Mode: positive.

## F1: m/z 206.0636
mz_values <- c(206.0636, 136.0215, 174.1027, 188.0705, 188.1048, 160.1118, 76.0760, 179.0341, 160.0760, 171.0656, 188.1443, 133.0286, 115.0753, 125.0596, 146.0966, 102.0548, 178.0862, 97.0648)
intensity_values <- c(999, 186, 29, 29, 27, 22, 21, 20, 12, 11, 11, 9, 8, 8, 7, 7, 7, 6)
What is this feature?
Fragments with one fitting formula: 76.0760 C3H10NO+. Tentative formulas, best first: C11H12NOS+ 0.32. tR 113 s.

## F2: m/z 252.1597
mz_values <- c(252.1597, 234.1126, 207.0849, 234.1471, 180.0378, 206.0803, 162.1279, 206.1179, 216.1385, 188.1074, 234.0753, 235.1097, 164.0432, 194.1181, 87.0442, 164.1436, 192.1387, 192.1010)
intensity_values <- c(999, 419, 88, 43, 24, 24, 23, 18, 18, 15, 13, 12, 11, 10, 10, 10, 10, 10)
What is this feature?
The ion is C14H22NO3+. Another ion of the same compound would help confirm this. tR 115 s.

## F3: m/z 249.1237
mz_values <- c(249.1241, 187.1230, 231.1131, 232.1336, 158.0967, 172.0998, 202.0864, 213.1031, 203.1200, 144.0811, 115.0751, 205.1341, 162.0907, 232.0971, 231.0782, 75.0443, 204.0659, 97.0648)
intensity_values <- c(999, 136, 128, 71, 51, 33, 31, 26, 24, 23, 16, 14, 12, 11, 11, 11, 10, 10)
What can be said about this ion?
Likely formula C13H16N2O3 ([M+H]+, ion C13H17N2O3+). tR 116 s.
Annotated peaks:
m/z 249.1241 precursor
m/z 232.0971 C13H14NO3+ loss of NH3
m/z 231.1131 C13H15N2O2+ loss of H2O
m/z 213.1031 C13H13N2O+ loss of 2 H2O
m/z 205.1341 C12H17N2O+ loss of CO2
m/z 204.0659 C11H10NO3+ loss of C2H7N
m/z 202.0864 C12H12NO2+ loss of CH5NO
m/z 187.1230 C12H15N2+ loss of CH2O3
m/z 172.0998 C11H12N2+•
m/z 162.0907 C10H12NO+ loss of C3H5NO2
m/z 158.0967 C11H12N+ loss of C2H5NO3
m/z 144.0811 C10H10N+
m/z 115.0751 C6H11O2+
m/z 97.0648 C6H9O+
m/z 75.0443 C3H7O2+

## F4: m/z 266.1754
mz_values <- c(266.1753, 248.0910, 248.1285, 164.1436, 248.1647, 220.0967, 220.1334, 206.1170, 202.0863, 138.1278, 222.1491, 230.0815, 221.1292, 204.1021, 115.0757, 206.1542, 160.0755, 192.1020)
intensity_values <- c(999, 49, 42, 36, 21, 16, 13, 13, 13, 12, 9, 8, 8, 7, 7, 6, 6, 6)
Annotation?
Tentative composition C15H24NO3+. tR 122 s.
Annotated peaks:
m/z 266.1753 precursor
m/z 248.1647 C15H22NO2+ loss of H2O
m/z 222.1491 C13H20NO2+ loss of C2H4O
m/z 220.1334 C13H18NO2+ loss of C2H6O
m/z 206.1542 C13H20NO+ loss of C2H4O2
m/z 206.1170 C12H16NO2+ loss of C3H8O
m/z 204.1021 C12H14NO2+ loss of C3H10O
m/z 192.1020 C11H14NO2+ loss of C4H10O
m/z 164.1436 C11H18N+
m/z 138.1278 C9H16N+
m/z 115.0757 C6H11O2+

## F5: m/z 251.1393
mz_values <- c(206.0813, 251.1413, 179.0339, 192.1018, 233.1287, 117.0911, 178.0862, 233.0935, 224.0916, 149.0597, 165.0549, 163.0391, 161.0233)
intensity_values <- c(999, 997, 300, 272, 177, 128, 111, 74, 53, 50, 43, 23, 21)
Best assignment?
Neutral losses: H2O to 233.1287, C2H7N to 206.0813. Fragments with one fitting formula: 117.0911 C6H13O2+. tR 122 s.

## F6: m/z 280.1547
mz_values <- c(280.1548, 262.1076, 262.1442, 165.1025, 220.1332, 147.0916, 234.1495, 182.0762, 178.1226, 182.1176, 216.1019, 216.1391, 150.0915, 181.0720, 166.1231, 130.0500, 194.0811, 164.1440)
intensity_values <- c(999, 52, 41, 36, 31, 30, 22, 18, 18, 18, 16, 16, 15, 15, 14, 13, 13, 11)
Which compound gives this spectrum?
Tentative composition C15H22NO4+. tR 124 s.
Annotated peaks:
m/z 280.1548 precursor
m/z 262.1442 C15H20NO3+ loss of H2O
m/z 234.1495 C14H20NO2+ loss of CH2O2
m/z 220.1332 C13H18NO2+ loss of C2H4O2
m/z 216.1391 C14H18NO+ loss of CH2O2 + H2O
m/z 216.1019 C13H14NO2+ loss of C2H8O2
m/z 194.0811 C10H12NO3+ loss of C5H10O
m/z 182.1176 C10H16NO2+ loss of C5H6O2
m/z 178.1226 C11H16NO+
m/z 166.1231 C10H16NO+
m/z 164.1440 C11H18N+
m/z 150.0915 C9H12NO+
m/z 130.0500 C5H8NO3+

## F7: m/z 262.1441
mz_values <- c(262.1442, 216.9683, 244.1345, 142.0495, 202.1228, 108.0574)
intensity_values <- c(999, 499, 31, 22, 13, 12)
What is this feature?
Tentative composition C15H20NO3+. A better scan would help confirm this. tR 127 s.

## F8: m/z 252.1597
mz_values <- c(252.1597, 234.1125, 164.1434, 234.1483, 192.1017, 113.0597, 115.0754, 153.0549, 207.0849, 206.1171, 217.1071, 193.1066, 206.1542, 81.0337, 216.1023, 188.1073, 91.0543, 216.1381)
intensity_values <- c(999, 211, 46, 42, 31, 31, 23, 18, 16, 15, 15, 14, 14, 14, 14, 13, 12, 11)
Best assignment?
Tentative composition C14H22NO3+. tR 128 s.

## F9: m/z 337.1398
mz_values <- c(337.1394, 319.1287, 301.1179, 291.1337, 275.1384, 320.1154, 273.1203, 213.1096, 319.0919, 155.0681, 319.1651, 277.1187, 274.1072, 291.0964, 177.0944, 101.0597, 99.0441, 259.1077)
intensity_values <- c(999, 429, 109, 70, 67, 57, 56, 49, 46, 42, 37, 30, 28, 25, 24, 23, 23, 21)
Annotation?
Likely formula C16H20N2O6 ([M+H]+, ion C16H21N2O6+). tR 134 s.
Annotated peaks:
m/z 337.1394 precursor
m/z 319.1287 C16H19N2O5+ loss of H2O
m/z 301.1179 C16H17N2O4+ loss of 2 H2O
m/z 291.1337 C15H19N2O4+ loss of CH2O2
m/z 277.1187 C14H17N2O4+ loss of C2H4O2
m/z 275.1384 C15H19N2O3+ loss of CH2O3
m/z 274.1072 C15H16NO4+ loss of CH5NO2
m/z 273.1203 C12H19NO6+•
m/z 259.1077 C14H15N2O3+ loss of C2H6O3
m/z 101.0597 C5H9O2+
m/z 99.0441 C5H7O2+

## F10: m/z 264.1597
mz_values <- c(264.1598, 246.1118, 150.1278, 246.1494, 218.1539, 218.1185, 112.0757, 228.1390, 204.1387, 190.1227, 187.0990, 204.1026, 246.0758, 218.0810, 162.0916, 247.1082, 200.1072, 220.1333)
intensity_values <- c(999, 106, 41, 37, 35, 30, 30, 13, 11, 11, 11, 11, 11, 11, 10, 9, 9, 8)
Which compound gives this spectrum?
Tentative composition C15H22NO3+. tR 140 s.
Annotated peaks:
m/z 264.1598 precursor
m/z 246.1494 C15H20NO2+ loss of H2O
m/z 228.1390 C15H18NO+ loss of 2 H2O
m/z 220.1333 C13H18NO2+ loss of C2H4O
m/z 218.1539 C14H20NO+ loss of CH2O2
m/z 218.1185 C13H16NO2+ loss of C2H6O
m/z 204.1387 C13H18NO+ loss of C2H4O2
m/z 204.1026 C12H14NO2+ loss of C3H8O
m/z 200.1072 C13H14NO+ loss of C2H8O2
m/z 190.1227 C12H16NO+ loss of C3H6O2
m/z 187.0990 C12H13NO+•
m/z 162.0916 C10H12NO+
m/z 150.1278 C10H16N+
m/z 112.0757 C6H10NO+

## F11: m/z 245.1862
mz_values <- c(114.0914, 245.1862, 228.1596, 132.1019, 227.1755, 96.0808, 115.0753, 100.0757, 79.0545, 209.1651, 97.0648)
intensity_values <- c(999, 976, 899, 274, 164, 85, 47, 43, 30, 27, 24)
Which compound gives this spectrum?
Likely N-(6-aminohexanoyl)-6-aminohexanoic acid, NCCCCCC(=O)NCCCCCC(=O)O (C12H24N2O3, [M+H]+). Likely class: Fatty Acyls. tR 140 s.
Chance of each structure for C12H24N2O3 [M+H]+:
N-(6-aminohexanoyl)-6-aminohexanoic acid, NCCCCCC(=O)NCCCCCC(=O)O 74%
other 26%
Annotated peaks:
m/z 245.1862 precursor
m/z 228.1596 C12H22NO3+ loss of NH3
m/z 227.1755 C12H23N2O2+ loss of H2O
m/z 132.1019 C6H14NO2+ (piece *NCCCCCC(=O)O)
m/z 115.0753 C6H11O2+ (piece *CCCCCC(=O)O)
m/z 114.0914 C6H12NO+ (piece *C(=O)CCCCCN)
m/z 100.0757 C5H10NO+
m/z 96.0808 C6H10N+

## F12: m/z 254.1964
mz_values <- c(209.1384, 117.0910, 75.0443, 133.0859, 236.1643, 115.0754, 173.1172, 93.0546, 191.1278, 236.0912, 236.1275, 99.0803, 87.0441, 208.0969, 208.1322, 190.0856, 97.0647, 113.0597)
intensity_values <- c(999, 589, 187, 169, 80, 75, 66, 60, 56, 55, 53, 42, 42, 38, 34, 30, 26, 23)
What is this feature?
Likely formula C11H24O5 ([M+NH4]+, ion C11H28NO5+). tR 147 s.
Annotated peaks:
m/z 209.1384 C9H21O5+ loss of C2H7N
m/z 191.1278 C9H19O4+ loss of C2H9NO
m/z 173.1172 C9H17O3+ loss of C2H11NO2
m/z 133.0859 C6H13O3+
m/z 117.0910 C6H13O2+
m/z 115.0754 C6H11O2+
m/z 99.0803 C6H11O+
m/z 93.0546 C3H9O3+
m/z 87.0441 C4H7O2+
m/z 75.0443 C3H7O2+

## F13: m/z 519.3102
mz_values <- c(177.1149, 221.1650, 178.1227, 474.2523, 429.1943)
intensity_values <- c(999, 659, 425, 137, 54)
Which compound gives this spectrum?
Neutral losses: C2H7N to 474.2523. Tentative formulas, best first: C25H47N2O7S+ 0.13. tR 162 s.

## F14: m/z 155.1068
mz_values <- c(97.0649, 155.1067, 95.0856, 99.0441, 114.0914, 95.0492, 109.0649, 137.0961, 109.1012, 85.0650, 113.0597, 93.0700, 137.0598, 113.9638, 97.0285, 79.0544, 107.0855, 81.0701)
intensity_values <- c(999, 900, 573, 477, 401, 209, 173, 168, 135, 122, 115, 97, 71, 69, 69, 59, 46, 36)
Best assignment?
Likely formula C9H14O2 ([M+H]+, ion C9H15O2+). tR 163 s.
Annotated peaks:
m/z 155.1067 precursor
m/z 137.0961 C9H13O+ loss of H2O
m/z 113.0597 C6H9O2+ loss of C3H6
m/z 109.1012 C8H13+ loss of CH2O2
m/z 109.0649 C7H9O+ loss of C2H6O
m/z 107.0855 C8H11+ loss of CH4O2
m/z 99.0441 C5H7O2+ loss of C4H8
m/z 97.0649 C6H9O+ loss of C3H6O
m/z 97.0285 C5H5O2+ loss of C4H10
m/z 95.0856 C7H11+ loss of C2H4O2
m/z 95.0492 C6H7O+ loss of C3H8O
m/z 93.0700 C7H9+ loss of C2H6O2
m/z 85.0650 C5H9O+ loss of C4H6O
m/z 79.0544 C6H7+ loss of C3H8O2

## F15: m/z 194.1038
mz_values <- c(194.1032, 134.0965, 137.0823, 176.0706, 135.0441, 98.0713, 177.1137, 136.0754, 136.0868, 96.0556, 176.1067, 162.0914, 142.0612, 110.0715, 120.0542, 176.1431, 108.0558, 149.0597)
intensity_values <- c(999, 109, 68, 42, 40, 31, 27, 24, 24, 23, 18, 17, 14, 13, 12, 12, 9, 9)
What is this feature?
Tentative composition C8H12N5O+. This spectrum alone may not be enough to confirm it. tR 164 s.

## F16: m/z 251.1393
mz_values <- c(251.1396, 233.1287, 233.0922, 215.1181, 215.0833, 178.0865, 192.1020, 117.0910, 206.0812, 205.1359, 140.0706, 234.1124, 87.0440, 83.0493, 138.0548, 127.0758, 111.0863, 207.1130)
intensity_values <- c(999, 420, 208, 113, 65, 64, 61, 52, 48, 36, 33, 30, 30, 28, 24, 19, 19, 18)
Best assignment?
Likely formula C13H18N2O3 ([M+H]+, ion C13H19N2O3+). tR 167 s.
Annotated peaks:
m/z 251.1396 precursor
m/z 234.1124 C13H16NO3+ loss of NH3
m/z 233.1287 C13H17N2O2+ loss of H2O
m/z 215.1181 C13H15N2O+ loss of 2 H2O
m/z 207.1130 C11H15N2O2+ loss of C2H4O
m/z 206.0812 C11H12NO3+ loss of C2H7N
m/z 192.1020 C11H14NO2+ loss of C2H5NO
m/z 178.0865 C10H12NO2+ loss of C3H7NO
m/z 140.0706 C7H10NO2+
m/z 138.0548 C7H8NO2+
m/z 127.0758 C7H11O2+
m/z 117.0910 C6H13O2+
m/z 87.0440 C4H7O2+
m/z 83.0493 C5H7O+

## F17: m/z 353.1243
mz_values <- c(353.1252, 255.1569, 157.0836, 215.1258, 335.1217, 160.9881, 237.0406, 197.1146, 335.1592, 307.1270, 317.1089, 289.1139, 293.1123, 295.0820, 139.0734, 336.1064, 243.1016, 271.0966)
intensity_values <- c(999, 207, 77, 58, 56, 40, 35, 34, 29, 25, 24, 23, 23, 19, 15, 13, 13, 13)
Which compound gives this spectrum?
Tentative composition C12H26NaO8S+. tR 173 s.
Annotated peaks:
m/z 353.1252 precursor
m/z 295.0820 C9H20NaO7S+ loss of C3H6O
m/z 255.1569 C12H24NaO4+ loss of H2O4S
m/z 237.0406 C6H14NaO6S+
m/z 215.1258 C9H20NaO4+
m/z 197.1146 C9H18NaO3+
m/z 160.9881 C3H6NaO4S+
m/z 157.0836 C6H14NaO3+
m/z 139.0734 C6H12NaO2+

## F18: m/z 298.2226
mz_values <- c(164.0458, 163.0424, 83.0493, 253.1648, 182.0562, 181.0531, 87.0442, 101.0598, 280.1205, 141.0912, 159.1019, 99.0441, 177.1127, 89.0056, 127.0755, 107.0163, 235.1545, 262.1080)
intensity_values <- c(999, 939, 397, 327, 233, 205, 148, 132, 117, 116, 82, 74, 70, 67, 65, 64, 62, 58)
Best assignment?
Tentative composition C13H32NO6+. A better scan would help confirm this. tR 173 s.

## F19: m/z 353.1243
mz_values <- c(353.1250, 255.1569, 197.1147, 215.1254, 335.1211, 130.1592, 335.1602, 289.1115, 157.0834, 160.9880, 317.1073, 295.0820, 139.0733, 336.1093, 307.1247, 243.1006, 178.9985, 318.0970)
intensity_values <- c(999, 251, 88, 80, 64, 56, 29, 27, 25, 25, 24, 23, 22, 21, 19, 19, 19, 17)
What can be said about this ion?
Likely formula C12H26O8S ([M+Na]+, ion C12H26NaO8S+). tR 184 s.
Annotated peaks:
m/z 353.1250 precursor
m/z 295.0820 C9H20NaO7S+ loss of C3H6O
m/z 255.1569 C12H24NaO4+ loss of H2O4S
m/z 215.1254 C9H20NaO4+
m/z 197.1147 C9H18NaO3+
m/z 160.9880 C3H6NaO4S+
m/z 157.0834 C6H14NaO3+
m/z 139.0733 C6H12NaO2+

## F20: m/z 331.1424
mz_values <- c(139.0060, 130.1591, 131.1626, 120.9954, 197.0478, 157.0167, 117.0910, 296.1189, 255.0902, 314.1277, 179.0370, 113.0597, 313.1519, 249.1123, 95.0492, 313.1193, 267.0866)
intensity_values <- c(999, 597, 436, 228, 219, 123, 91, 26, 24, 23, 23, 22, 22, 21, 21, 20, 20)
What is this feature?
Tentative composition C12H27O8S+. tR 186 s.
Chance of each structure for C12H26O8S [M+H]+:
bis[3-(2-methoxyethoxy)propyl] sulfate, COCCOCCCOS(=O)(=O)OCCCOCCOC 13%
CC(O)COC(C)COCC(C)OCC(C)OS(=O)(=O)O (in silico) 5%
CC(CO)OCC(C)OCC(C)OCC(C)OS(=O)(=O)O (in silico) 3%
other 79%
Annotated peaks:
m/z 197.0478 C6H13O5S+
m/z 157.0167 C3H9O5S+
m/z 139.0060 C3H7O4S+
m/z 120.9954 C3H5O3S+
m/z 117.0910 C6H13O2+

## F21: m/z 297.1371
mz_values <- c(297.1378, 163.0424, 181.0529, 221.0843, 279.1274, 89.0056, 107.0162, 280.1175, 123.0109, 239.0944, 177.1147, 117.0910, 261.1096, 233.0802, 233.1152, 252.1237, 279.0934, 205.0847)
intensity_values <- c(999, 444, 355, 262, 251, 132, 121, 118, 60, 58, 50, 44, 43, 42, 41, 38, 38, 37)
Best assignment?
Neutral losses: H2O to 279.1274. Fragments with one fitting formula: 117.0910 C6H13O2+. Tentative formulas, best first: C12H25O6S+ 0.26; C15H22ClN2O2+ 0.11. tR 186 s.

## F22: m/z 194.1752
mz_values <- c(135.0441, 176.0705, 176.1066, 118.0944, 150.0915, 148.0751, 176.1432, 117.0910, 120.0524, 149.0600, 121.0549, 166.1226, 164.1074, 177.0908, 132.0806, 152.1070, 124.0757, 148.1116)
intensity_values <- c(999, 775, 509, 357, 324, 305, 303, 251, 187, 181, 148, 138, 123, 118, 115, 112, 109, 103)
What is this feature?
Unknown. tR 191 s.

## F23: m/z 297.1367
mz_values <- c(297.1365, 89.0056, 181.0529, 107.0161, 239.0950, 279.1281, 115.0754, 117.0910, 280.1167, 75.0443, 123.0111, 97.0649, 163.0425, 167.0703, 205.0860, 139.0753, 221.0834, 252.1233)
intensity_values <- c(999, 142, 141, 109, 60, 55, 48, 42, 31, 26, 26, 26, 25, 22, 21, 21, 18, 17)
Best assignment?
Tentative formulas, best first: C12H25O6S+ 0.87. Top candidate: [M+H]+ of C12H24O6S. Assuming C12H25O6S+: peaks explained: 239.0950 C9H19O5S+, 221.0834 C9H17O4S+, 181.0529 C6H13O4S+, 167.0703 C9H11O3+, 163.0425 C6H11O3S+, 139.0753 C8H11O2+, 123.0111 C3H7O3S+, 117.0910 C6H13O2+, 115.0754 C6H11O2+, 107.0161 C3H7O2S+, 97.0649 C6H9O+, 89.0056 C3H5OS+, 75.0443 C3H7O2+. tR 200 s.

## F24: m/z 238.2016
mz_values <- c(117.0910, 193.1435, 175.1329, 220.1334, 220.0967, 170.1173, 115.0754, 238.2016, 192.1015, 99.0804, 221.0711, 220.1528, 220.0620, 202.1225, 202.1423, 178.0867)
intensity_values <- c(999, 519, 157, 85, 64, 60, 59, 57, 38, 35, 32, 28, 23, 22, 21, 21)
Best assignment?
Tentative composition C11H28NO4+. Likely class: Organooxygen compounds. tR 202 s.
Chance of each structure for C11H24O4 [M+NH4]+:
1-[1-(1-ethoxypropan-2-yloxy)propan-2-yloxy]propan-2-ol, CCOCC(C)OCC(C)OCC(C)O 11%
3-[3-(3-ethoxypropoxy)propoxy]propan-1-ol, CCOCCCOCCCOCCCO 5%
other 84%
Annotated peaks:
m/z 238.2016 precursor
m/z 193.1435 C9H21O4+ loss of C2H7N
m/z 175.1329 C9H19O3+ loss of C2H9NO
m/z 117.0910 C6H13O2+
m/z 115.0754 C6H11O2+

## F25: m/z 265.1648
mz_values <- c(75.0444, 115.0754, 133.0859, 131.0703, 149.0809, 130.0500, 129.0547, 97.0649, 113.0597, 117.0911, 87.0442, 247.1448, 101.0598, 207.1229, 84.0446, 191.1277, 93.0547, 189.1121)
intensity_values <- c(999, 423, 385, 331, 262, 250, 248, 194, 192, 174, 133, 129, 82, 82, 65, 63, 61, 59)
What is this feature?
Tentative formulas, best first: C12H25O6+ 0.67. Top candidate: [M+H]+ of C12H24O6. Assuming C12H25O6+: main product ions: 207.1229 C9H19O5+, 191.1277 C9H19O4+, 189.1121 C9H17O4+, 149.0809 C6H13O4+, 133.0859 C6H13O3+, 131.0703 C6H11O3+, 129.0547 C6H9O3+, 117.0911 C6H13O2+, 115.0754 C6H11O2+, 113.0597 C6H9O2+, 101.0598 C5H9O2+, 97.0649 C6H9O+, 93.0547 C3H9O3+, 87.0442 C4H7O2+, 75.0444 C3H7O2+. tR 206 s.

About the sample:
Source given for the study: environmental samples
Acquired on: Q Exactive
Preparation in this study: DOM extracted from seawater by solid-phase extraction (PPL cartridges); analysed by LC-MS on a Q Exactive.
Sample metadata: setting: coral reef; extract: solid-phase extraction (PPL); material: coral reef seawater dissolved organic matter; method: Q Exactive LC-MS
Data set: DOM - Curacao Coral Reef
